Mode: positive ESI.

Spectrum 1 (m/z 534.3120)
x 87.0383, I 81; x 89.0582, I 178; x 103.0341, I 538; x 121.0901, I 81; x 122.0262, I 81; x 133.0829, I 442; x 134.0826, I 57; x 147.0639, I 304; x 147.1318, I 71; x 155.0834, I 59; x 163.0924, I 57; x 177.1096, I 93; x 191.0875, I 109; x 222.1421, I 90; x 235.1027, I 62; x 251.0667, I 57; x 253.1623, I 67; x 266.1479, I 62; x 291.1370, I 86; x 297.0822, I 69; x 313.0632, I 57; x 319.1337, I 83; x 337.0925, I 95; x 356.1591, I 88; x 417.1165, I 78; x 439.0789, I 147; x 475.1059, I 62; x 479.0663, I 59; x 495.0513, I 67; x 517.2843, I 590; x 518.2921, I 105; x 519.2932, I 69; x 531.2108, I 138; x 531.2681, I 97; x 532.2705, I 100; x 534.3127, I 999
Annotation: Mass differences fit NH3 to 517.2843. Low-mass fragments fit 89.0582 C4H9O2+. Formula: undetermined. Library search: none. Retention time: 155 s.

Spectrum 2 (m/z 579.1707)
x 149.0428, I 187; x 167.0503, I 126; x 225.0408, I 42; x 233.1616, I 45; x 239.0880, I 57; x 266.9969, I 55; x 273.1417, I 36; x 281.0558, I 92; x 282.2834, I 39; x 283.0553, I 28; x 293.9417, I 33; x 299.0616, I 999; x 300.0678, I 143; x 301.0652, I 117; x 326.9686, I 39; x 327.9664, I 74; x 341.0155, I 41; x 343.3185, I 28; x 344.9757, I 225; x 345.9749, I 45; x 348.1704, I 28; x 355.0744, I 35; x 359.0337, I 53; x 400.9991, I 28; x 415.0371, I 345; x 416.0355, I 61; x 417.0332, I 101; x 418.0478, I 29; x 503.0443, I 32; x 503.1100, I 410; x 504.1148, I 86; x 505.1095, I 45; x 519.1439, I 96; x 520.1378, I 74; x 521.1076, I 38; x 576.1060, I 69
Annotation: Reads as siloxane background ion. Retention time: 326 s.

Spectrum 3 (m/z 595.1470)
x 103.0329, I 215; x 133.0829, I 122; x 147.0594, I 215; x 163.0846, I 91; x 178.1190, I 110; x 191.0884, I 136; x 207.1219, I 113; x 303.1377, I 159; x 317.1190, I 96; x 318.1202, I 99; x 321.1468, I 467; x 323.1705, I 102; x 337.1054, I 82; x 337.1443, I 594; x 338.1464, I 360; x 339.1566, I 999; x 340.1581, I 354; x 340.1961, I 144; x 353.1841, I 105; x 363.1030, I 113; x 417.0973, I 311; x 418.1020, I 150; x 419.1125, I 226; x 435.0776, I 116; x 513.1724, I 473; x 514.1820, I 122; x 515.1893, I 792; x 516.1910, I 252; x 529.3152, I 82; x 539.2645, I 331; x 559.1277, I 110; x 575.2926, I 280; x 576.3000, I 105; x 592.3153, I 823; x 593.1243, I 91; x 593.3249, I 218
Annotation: Mass differences fit 2 H2O to 559.1277, SO3 to 515.1893, C6H8O6 to 419.1125. Formula: undetermined. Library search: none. Retention time: 158 s.

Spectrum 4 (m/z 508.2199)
x 107.0457, I 229; x 119.0806, I 71; x 133.0623, I 306; x 134.0608, I 65; x 141.0199, I 82; x 145.1014, I 76, annotation C11H13+; x 151.0738, I 123, annotation C9H11O2+; x 177.0987, I 82; x 187.9980, I 65; x 197.0779, I 100, annotation C10H13O4+; x 248.1004, I 73; x 261.0829, I 73; x 261.1235, I 79, annotation C19H17O+; x 263.1427, I 106, annotation C19H19O+; x 265.1306, I 73; x 281.1544, I 109, annotation C19H21O2+; x 297.1109, I 79, annotation C18H17O4+; x 297.1450, I 306, annotation C19H21O3+; x 298.1493, I 150; x 307.0525, I 76; x 309.0402, I 91; x 315.1072, I 197, annotation C14H19O8+ (C11H15NO2 lost); x 315.1588, I 344, annotation C19H23O4+ (C6H11NO6 lost); x 317.1684, I 71; x 319.1102, I 71; x 333.1333, I 999, annotation C18H21O6+ (C7H13NO4 lost); x 334.1001, I 88; x 334.1330, I 241; x 334.1691, I 97; x 337.1542, I 76; x 395.1400, I 71; x 397.1440, I 73, annotation C19H25O9+ (C6H9NO lost); x 445.1353, I 76; x 463.0859, I 82; x 471.1520, I 76; x 505.2296, I 103
Annotation: C25H34NO10+; most likely C25H30O10 as [M+NH4]+. No structure assigned. This scan alone may not settle the call. Retention time: 167 s.

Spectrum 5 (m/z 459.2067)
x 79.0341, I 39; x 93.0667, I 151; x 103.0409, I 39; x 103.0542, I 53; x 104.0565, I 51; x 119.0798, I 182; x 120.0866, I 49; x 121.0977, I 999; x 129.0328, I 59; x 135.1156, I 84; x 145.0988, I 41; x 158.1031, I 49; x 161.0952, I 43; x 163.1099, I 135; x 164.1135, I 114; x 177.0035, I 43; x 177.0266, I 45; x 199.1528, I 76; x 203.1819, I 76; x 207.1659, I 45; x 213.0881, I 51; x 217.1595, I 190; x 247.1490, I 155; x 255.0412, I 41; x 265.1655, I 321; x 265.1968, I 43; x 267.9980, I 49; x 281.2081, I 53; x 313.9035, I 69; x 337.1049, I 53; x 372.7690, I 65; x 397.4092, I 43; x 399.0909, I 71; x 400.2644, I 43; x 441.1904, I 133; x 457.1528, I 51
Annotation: Low-mass fragments fit 119.0798 C4H11N2O2+, 103.0542 C8H7+. Formula: undetermined. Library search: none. Retention time: 217 s.

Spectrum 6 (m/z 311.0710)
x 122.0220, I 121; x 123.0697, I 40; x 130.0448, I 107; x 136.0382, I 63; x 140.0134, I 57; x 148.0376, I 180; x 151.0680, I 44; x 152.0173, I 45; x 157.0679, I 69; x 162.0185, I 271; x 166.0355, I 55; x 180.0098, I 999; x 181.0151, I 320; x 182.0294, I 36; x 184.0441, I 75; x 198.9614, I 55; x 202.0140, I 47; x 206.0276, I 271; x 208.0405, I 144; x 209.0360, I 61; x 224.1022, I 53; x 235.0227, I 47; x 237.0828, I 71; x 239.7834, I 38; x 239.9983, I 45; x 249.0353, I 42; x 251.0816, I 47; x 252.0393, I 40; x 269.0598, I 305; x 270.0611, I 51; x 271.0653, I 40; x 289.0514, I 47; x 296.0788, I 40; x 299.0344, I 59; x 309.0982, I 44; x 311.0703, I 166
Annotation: Mass differences fit C2H2O to 269.0598. Ranked ion formulas (unconfirmed): C13H15N2O5S+ (84% of fragment height). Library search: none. Retention time: 129 s.

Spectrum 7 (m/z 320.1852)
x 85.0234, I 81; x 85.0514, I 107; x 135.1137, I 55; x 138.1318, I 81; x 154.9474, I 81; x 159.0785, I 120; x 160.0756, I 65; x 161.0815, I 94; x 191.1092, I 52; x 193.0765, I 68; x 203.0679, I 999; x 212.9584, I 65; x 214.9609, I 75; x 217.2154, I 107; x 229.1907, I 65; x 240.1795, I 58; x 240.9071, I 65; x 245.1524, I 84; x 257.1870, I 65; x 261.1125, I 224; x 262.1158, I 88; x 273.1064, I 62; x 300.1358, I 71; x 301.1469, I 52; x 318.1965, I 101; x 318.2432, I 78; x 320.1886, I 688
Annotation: Mass differences fit C3H9N to 261.1125. Ranked ion formulas (unconfirmed): C18H26NO4+ (45% of fragment height). Assuming C18H26NO4+: fragment formulas: 261.1125 C15H17O4+, 245.1524 C16H21O2+, 203.0679 C12H11O3+, 161.0815 C7H13O4+, 160.0756 C10H10NO+, 159.0785 C11H11O+. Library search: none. Retention time: 175 s.

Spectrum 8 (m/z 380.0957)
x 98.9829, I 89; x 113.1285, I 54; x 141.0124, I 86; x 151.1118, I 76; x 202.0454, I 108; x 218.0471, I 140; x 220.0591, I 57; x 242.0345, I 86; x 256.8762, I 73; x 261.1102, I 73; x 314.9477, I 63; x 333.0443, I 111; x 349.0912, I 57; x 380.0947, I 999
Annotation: Best ion formula, uncertain: C15H19NNaO9+. Another ion of the same compound would help confirm this. Retention time: 110 s.

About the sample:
Organism: Homo sapiens
Instrument: maXis
Material: urine
Clinical group: healthy
Data set: DrugMetabolism
Keywords: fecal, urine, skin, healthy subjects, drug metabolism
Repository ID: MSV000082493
